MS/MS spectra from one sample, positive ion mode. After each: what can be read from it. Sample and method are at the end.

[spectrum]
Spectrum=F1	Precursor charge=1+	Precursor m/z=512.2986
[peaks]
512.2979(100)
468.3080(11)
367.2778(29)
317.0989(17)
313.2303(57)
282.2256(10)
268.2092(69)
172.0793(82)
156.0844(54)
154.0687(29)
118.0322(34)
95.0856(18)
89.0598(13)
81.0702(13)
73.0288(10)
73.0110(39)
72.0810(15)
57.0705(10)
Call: Mass differences fit CO2 to 468.3080. Small ions: 95.0856 C7H11+, 89.0598 C4H9O2+, 81.0702 C6H9+, 73.0288 C3H5O2+, 72.0810 C4H10N+, 57.0705 C4H9+. Commonly read as 89.0598 (polyethylene glycol unit), though other structures fit. Retention time: 350 s.

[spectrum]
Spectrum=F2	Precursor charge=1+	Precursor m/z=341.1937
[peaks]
341.1939(100) = precursor
325.1938(6)
324.1906(66)
281.1360(3) = C13H22NaO5+
279.2311(5)
267.1197(4) = C12H20NaO5+
253.1047(9) = C11H18NaO5+
240.0963(7)
239.0889(15) = C10H16NaO5+
226.0812(8)
225.0735(14) = C9H14NaO5+
212.0658(5)
211.0579(6) = C8H12NaO5+
109.1012(4) = C8H13+
95.0856(7) = C7H11+
81.0701(4) = C6H9+
69.0703(4) = C5H9+
62.0605(11)
Call: Best ion formula, uncertain: C16H30NaO6+. This spectrum alone may not be enough to confirm it. Estimated probability 0.62. Retention time: 343 s.

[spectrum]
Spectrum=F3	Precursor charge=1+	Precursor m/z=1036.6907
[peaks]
685.4500(6)
483.3434(6)
441.2714(9)
370.2593(12)
352.2488(13)
342.2031(6)
328.1867(10)
245.1862(6) = C12H25N2O3+
229.1187(10)
227.1758(25) = C12H23N2O2+
201.1235(18) = C9H17N2O3+
199.1806(27) = C11H23N2O+
185.1650(7) = C10H21N2O+
130.0501(7) = C5H8NO3+
102.0550(10) = C4H8NO2+
86.0966(100) = C5H12N+
84.0446(16) = C4H6NO+
72.0811(12) = C4H10N+
Call: Likely formula C53H93N7O13 ([M+H]+, ion C53H94N7O13+). Likely class: Peptidomimetics. Estimated probability 1.00. Retention time: 345 s.
Structure candidates for C53H93N7O13 [M+H]+, most likely first: Surfactin C, CC(C)CCCCCCCCCC1CC(O)=NC(CCC(=O)O)C(O)=NC(CC(C)C)C(O)=NC(CC(C)C)C(O)=NC(C(C)C)C(O)=NC(CC(=O)O)C(O)=NC(CC(C)C)C(O)=NC(CC(C)C)C(=O)O1 0.30 | CCCCCCCCCCCCC1CC(=O)NC(CCC(=O)O)C(=O)NC(CC(C)C)C(=O)NC(CC(C)C)C(=O)NC(C(C)C)C(=O)NC(CC(=O)O)C(=O)NC(CC(C)C)C(=O)NC(CC(C)C)C(=O)O1 0.15 | CC(C)CCCCCCCCCCC1OC(=O)C(CC(C)C)NC(=O)C(CC(C)C)NC(=O)C(CC(=O)O)NC(=O)C(C(C)C)NC(=O)C(CC(C)C)NC(=O)C(CC(C)C)NC(=O)C(CCC(=O)O)NC1=O 0.07 | CCC(C)CCCCCCCCC1CC(O)=NC(CCC(=O)O)C(O)=NC(CC(C)C)C(O)=NC(CC(C)C)C(O)=NC(C(C)C)C(O)=NC(CC(=O)O)C(O)=NC(CC(C)C)C(O)=NC(CC(C)C)C(=O)O1 0.06 | CCC(C)CCCCCCCCC1CC(=O)NC(CCC(=O)O)C(=O)NC(CC(C)C)C(=O)NC(CC(C)C)C(=O)NC(C(C)C)C(=O)NC(CC(=O)O)C(=O)NC(CC(C)C)C(=O)NC(C(C)CC)C(=O)O1 0.05 | other 0.37

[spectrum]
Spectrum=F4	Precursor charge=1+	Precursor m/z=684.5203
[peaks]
684.5208(100) = precursor
486.3955(13) = C31H52NO3+
310.2376(10) = C18H32NO3+
296.2577(17) = C18H34NO2+
161.1327(10) = C12H17+
147.1173(9) = C11H15+
135.1168(15) = C10H15+
133.1016(9) = C10H13+
121.1011(13)
119.0857(9) = C9H11+
109.1013(20) = C8H13+
107.0855(13) = C8H11+
95.0857(26) = C7H11+
93.0699(13) = C7H9+
81.0702(27) = C6H9+
69.0703(8) = C5H9+
67.0547(13) = C5H7+
57.0340(9) = C3H5O+
Call: Best ion formula, uncertain: C42H70NO6+. Estimated probability 0.82. Retention time: 352 s.

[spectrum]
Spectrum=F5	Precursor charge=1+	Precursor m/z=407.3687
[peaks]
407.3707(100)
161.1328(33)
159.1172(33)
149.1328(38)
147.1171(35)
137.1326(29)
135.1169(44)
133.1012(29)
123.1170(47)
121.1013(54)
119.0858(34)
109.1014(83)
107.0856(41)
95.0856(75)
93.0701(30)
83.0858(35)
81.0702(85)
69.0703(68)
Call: Candidate ion formulas, none certain: C30H47+, score 0.60. Under C30H47+: fragment formulas: 161.1328 C12H17+, 159.1172 C12H15+, 149.1328 C11H17+, 147.1171 C11H15+, 137.1326 C10H17+, 135.1169 C10H15+, 133.1012 C10H13+, 123.1170 C9H15+, 119.0858 C9H11+, 109.1014 C8H13+, 107.0856 C8H11+, 95.0856 C7H11+, 93.0701 C7H9+, 83.0858 C6H11+, 81.0702 C6H9+, 69.0703 C5H9+. Retention time: 351 s.

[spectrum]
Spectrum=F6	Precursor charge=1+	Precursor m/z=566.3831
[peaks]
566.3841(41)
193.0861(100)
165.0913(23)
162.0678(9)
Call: Candidate ion formulas, none certain: C35H52NO5+, score 0.41. Retention time: 343 s.

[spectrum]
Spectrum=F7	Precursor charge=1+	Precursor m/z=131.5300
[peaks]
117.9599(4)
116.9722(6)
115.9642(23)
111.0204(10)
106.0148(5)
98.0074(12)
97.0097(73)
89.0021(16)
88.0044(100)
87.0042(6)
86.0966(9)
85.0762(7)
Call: Not annotated. Retention time: 359 s.

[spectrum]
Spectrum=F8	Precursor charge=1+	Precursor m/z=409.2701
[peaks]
203.1068(28) = C13H15O2+
191.1065(25) = C12H15O2+
189.0913(14) = C12H13O2+
183.0420(79) = C5H12O5P+
155.0105(100) = C3H8O5P+
151.0755(48) = C9H11O2+
125.0602(13) = C7H9O2+
121.1011(11)
109.1013(23) = C8H13+
107.0856(12) = C8H11+
98.9843(37) = H4O4P+
97.1012(18) = C7H13+
95.0856(26) = C7H11+
83.0858(20) = C6H11+
81.0701(30) = C6H9+
71.0859(13) = C5H11+
69.0703(23) = C5H9+
57.0704(15) = C4H9+
Call: Best ion formula, uncertain: C20H42O6P+. Estimated probability 0.82. Retention time: 361 s.

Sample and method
Organism or sample type: Homo sapiens
Instrument: Q Exactive
Preparation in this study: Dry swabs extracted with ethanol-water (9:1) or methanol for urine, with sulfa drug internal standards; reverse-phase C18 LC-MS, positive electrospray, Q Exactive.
Clinical group: healthy
Material: feces
Extract: ethanol-water (9:1)
Method: C18 positive ESI, Q Exactive
Data set: Amerindians UrbanizationGradient
Keywords: feces, urine, skin, urban
